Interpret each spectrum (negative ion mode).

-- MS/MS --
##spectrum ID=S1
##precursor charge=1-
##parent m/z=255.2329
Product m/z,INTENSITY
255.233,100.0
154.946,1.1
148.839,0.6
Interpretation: Best ion formula, uncertain: C16H31O2-. This scan alone may not settle the call. Retention 3.5 min. CE 40.

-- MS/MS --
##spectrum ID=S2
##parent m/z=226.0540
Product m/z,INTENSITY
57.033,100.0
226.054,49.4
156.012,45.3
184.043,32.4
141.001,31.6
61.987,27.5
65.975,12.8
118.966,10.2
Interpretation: Ion formula C10H12NO3S-; adduct and structure open. This scan alone may not settle the call. Retention 3.5 min. CE 40.

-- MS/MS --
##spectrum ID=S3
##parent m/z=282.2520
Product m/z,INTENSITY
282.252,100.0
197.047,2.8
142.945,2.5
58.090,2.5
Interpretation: Best ion formula, uncertain: C18H33O2-. What was isolated is the M+1 isotope of that ion. Retention 3.5 min. CE 40.

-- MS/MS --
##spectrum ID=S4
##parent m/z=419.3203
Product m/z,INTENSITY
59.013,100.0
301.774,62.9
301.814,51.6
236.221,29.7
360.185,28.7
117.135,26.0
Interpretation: Best ion formula, uncertain: C23H45O6-. What was isolated is the M+2 isotope of that ion. Retention 3.5 min. CE 40.

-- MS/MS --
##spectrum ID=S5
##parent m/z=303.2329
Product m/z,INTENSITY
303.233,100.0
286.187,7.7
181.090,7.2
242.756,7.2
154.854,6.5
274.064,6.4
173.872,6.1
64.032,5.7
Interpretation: Best ion formula, uncertain: C20H31O2-. Retention 3.5 min. CE 40.

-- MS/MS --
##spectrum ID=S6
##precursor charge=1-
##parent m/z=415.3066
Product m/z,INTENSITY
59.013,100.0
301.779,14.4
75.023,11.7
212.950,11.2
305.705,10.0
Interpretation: Best ion formula, uncertain: C23H43O6-. Retention 3.5 min. CE 40.

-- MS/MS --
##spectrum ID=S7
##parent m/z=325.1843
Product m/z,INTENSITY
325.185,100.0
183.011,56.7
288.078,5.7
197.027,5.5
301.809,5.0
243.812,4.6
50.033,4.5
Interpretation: [M-H]- of C18H30O3S; a weak lead is Dodecylbenzenesulfonic acid, CCCCCCCCCCCCc1ccc(S(=O)(=O)O)cc1 or something close to it. Retention 3.5 min. CE 40.

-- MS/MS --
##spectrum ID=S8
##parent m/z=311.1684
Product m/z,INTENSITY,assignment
311.169,100.0,C17H27O3S- precursor
183.012,44.6,C8H7O3S- (C9H20 lost)
301.778,4.2,
307.095,4.2,
304.209,4.2,
223.206,4.0,C15H27O- (C2O2S lost)
75.921,3.5,
Interpretation: Best ion formula, uncertain: C17H27O3S-. Estimated probability 0.58. Retention 3.5 min. CE 40.
Structure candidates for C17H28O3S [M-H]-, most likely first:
- 0.16 C11-LAS, CCCCCCC(CCCC)c1ccc(S(=O)(=O)O)cc1
- 0.08 4-undecan-3-ylbenzenesulfonic acid, CCCCCCCCC(CC)c1ccc(S(=O)(=O)O)cc1
- 0.04 4-undecylbenzenesulfonic acid, CCCCCCCCCCCc1ccc(S(=O)(=O)O)cc1
- 0.72 other

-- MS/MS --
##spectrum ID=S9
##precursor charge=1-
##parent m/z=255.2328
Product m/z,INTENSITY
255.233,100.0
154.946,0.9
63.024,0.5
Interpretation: Best ion formula, uncertain: C16H31O2-. This scan alone may not settle the call. Retention 3.5 min. CE 40.

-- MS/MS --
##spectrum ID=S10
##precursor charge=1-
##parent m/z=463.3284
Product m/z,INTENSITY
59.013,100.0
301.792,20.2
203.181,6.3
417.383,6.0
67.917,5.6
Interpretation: Best ion formula, uncertain: C24H47O8-. This scan alone may not settle the call. Retention 3.6 min. CE 40.

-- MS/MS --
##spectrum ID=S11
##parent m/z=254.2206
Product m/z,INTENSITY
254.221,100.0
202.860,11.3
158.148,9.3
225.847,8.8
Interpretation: Best ion formula, uncertain: C16H29O2-. What was isolated is the M+1 isotope of that ion. Retention 3.6 min. CE 40.

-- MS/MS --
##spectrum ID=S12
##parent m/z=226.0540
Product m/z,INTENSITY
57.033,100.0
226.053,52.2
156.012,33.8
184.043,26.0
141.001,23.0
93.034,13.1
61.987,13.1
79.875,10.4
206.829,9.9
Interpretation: Ion formula C10H12NO3S-; adduct and structure open. This scan alone may not settle the call. Retention 3.6 min. CE 40.

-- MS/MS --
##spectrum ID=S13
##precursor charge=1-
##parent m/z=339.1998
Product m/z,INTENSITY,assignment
339.201,100.0,C19H31O3S- precursor
183.011,43.1,C8H7O3S- (C11H24 lost)
301.796,9.6,
205.150,7.5,
Interpretation: Best ion formula, uncertain: C19H31O3S-. Estimated probability 0.62. Retention 3.6 min. CE 40.
Structure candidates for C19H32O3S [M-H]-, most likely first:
- 0.10 4-tridecan-3-ylbenzenesulfonic acid, CCCCCCCCCCC(CC)c1ccc(S(=O)(=O)O)cc1
- 0.03 4-(5-methyldodecan-3-yl)benzenesulfonic acid, CCCCCCCC(C)CC(CC)c1ccc(S(=O)(=O)O)cc1
- 0.87 other

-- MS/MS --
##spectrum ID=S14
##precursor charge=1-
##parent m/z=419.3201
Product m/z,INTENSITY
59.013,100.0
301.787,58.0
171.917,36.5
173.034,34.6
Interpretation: Best ion formula, uncertain: C23H45O6-. What was isolated is the M+2 isotope of that ion. Retention 3.6 min. CE 40.

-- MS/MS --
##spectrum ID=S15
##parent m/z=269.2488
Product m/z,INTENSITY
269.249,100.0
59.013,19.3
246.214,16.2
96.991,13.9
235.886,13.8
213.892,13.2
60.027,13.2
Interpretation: Best ion formula, uncertain: C17H33O2-. Retention 3.6 min. CE 40.

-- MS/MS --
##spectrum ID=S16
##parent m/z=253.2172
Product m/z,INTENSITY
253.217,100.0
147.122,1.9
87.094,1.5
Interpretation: Best ion formula, uncertain: C16H29O2-. This scan alone may not settle the call. Retention 3.6 min. CE 40.

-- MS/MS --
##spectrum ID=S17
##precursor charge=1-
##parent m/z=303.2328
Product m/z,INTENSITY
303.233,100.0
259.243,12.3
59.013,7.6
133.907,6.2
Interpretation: C20H31O2-; most likely C20H32O2 as [M-H]-. No structure assigned. Retention 3.6 min. CE 40.

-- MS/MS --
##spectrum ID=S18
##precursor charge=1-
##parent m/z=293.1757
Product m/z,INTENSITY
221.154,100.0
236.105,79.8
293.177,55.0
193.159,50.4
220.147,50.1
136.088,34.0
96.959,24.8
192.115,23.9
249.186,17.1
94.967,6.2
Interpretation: Mass differences fit CO2 to 249.186. No formula scored well. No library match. Retention 3.6 min. CE 40.

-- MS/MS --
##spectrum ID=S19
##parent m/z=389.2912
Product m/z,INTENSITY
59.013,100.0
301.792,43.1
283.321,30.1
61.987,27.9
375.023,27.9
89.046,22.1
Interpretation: Best ion formula, uncertain: C21H41O6-. Another ion of the same compound would help confirm this. Some main peaks are unassigned, so the spectrum may be mixed. Retention 3.6 min. CE 40.

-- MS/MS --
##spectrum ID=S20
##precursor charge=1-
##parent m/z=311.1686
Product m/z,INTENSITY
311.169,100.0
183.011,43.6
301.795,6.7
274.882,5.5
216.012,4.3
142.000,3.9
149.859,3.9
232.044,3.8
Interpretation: Ion formula C17H27O3S-; adduct and structure open. This scan alone may not settle the call. Retention 3.6 min. CE 40.

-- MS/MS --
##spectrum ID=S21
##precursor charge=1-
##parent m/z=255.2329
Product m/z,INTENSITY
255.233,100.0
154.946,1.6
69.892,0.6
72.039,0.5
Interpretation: Best ion formula, uncertain: C16H31O2-. Retention 3.6 min. CE 40.

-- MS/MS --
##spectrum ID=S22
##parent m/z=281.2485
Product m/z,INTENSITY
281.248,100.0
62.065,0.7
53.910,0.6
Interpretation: Best ion formula, uncertain: C18H33O2-. This scan alone may not settle the call. Retention 3.6 min. CE 40.

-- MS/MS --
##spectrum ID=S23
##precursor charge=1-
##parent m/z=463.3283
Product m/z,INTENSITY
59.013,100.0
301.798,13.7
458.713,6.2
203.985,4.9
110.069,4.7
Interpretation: Best ion formula, uncertain: C24H47O8-. This scan alone may not settle the call. Retention 3.6 min. CE 40.

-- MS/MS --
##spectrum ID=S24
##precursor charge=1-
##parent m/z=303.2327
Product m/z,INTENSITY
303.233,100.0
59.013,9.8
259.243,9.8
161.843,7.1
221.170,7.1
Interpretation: C20H31O2-; most likely C20H32O2 as [M-H]-. No structure assigned. Retention 3.7 min. CE 40.

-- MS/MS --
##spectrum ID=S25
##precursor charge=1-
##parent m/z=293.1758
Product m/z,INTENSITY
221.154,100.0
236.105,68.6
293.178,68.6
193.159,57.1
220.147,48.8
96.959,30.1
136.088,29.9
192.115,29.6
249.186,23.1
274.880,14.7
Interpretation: Mass differences fit CO2 to 249.186. No formula scored well. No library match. Retention 3.7 min. CE 40.

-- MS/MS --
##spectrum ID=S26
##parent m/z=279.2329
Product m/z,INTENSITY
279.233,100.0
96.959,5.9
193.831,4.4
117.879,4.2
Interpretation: Best ion formula, uncertain: C18H31O2-. Retention 3.7 min. CE 40.

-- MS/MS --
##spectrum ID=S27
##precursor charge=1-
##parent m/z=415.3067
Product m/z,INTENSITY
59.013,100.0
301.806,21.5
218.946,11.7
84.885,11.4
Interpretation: Best ion formula, uncertain: C23H43O6-. Retention 3.7 min. CE 40.

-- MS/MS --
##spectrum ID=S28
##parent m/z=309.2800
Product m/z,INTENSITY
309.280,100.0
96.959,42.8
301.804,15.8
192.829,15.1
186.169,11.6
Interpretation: Best ion formula, uncertain: C20H37O2-. Retention 3.7 min. CE 40.

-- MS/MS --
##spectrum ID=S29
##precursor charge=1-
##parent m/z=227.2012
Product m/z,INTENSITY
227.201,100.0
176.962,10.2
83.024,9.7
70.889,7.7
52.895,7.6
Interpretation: Best ion formula, uncertain: C14H27O2-. Possibly formed in the source. Retention 3.7 min. CE 40.

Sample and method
Acquired on: Thermo Q Exactive HF hybrid Orbitrap
Study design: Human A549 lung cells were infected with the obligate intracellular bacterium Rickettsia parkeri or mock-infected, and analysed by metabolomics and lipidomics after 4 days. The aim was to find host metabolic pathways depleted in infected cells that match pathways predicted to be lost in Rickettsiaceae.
Sample metadata: run type: blank
Dataset: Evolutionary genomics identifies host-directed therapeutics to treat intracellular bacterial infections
